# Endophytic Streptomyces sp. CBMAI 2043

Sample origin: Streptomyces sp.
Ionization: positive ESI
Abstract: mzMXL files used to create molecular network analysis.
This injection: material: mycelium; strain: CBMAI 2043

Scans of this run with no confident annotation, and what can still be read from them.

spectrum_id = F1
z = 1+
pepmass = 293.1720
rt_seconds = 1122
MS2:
57.069 / 32 C4H9+
69.070 / 11 C5H9+
111.043 / 18
181.048 / 18
191.107 / 10 C12H15O2+
209.118 / 40 C12H17O3+
210.120 / 12
214.917 / 11
237.112 / 21 C13H17O4+
293.174 / 100 C17H25O4+ precursor
$$$$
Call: Ion formula probably C17H25O4+. A better scan would help confirm this.

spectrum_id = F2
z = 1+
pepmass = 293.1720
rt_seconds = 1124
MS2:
57.070 / 54 C4H9+
83.049 / 24 C5H7O+
153.055 / 42 C8H9O3+
163.037 / 22
181.050 / 91 C9H9O4+
209.118 / 62 C12H17O3+
219.105 / 24
237.113 / 76 C13H17O4+
238.114 / 28
293.176 / 100 C17H25O4+ precursor
$$$$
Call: Ion formula probably C17H25O4+. A better scan would help confirm this.

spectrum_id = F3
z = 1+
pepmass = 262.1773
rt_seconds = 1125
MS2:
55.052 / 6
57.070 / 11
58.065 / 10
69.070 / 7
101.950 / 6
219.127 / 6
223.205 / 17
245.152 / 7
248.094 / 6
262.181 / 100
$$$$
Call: Ion formula probably C16H24NO2+.

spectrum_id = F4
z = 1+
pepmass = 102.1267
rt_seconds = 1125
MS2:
51.022 / 5
58.064 / 94 C3H8N+
60.081 / 20 C3H10N+
61.030 / 11
61.048 / 5
62.016 / 5
72.081 / 19 C4H10N+
74.096 / 52 C4H12N+
77.038 / 8
102.127 / 100 C6H16N+ precursor
$$$$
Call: Tentatively Triethylamine, CCN(CC)CC (C6H15N, [M+H]+). Likely class: Organonitrogen compounds.
Candidates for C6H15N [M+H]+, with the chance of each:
  Triethylamine, CCN(CC)CC: 63%
  none of these: 37%

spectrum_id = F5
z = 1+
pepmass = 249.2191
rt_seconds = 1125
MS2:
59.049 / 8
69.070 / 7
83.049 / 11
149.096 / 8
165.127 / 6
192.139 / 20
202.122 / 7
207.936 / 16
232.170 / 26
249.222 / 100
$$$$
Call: Ion formula probably C17H29O+. A better scan would help confirm this.

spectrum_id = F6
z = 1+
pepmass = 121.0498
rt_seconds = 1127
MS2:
52.017 / 6
55.055 / 9
56.964 / 22
67.029 / 14 C3H3N2+
77.014 / 5 C4HN2+
79.053 / 4
88.024 / 5
94.040 / 49 C4H4N3+
94.064 / 6
121.051 / 100 C5H5N4+ precursor
$$$$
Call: Ion formula probably C5H5N4+. This spectrum alone may not be enough to confirm it.
Candidates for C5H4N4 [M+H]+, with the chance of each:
  Purine, c1ncc2nc[nH]c2n1: 51%
  none of these: 49%

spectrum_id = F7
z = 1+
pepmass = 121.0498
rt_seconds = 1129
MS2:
52.017 / 3
55.054 / 3
56.966 / 2
65.039 / 2
67.029 / 7 C3H3N2+
82.053 / 1
94.040 / 27 C4H4N3+
105.045 / 2
107.071 / 2
121.051 / 100 C5H5N4+ precursor
$$$$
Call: Tentatively Purine, c1ncc2nc[nH]c2n1 (C5H4N4, [M+H]+).
Candidates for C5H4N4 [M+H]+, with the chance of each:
  Purine, c1ncc2nc[nH]c2n1: 68%
  2,4,7,8-tetrazabicyclo[4.2.1]nona-1(8),2,4,6(9)-tetraene, C1=NC=Nc2cc1[nH]n2: 3%
  none of these: 29%

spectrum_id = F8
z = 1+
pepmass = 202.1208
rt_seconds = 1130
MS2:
58.074 / 9
96.080 / 6 C6H10N+
132.083 / 11
144.080 / 9 C10H10N+
158.097 / 8 C11H12N+
159.105 / 88 C11H13N+•
174.129 / 23
187.100 / 100 C12H13NO+•
188.101 / 17
202.121 / 23 C13H16NO+ precursor
$$$$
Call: Likely formula C13H15NO ([M+H]+, ion C13H16NO+).
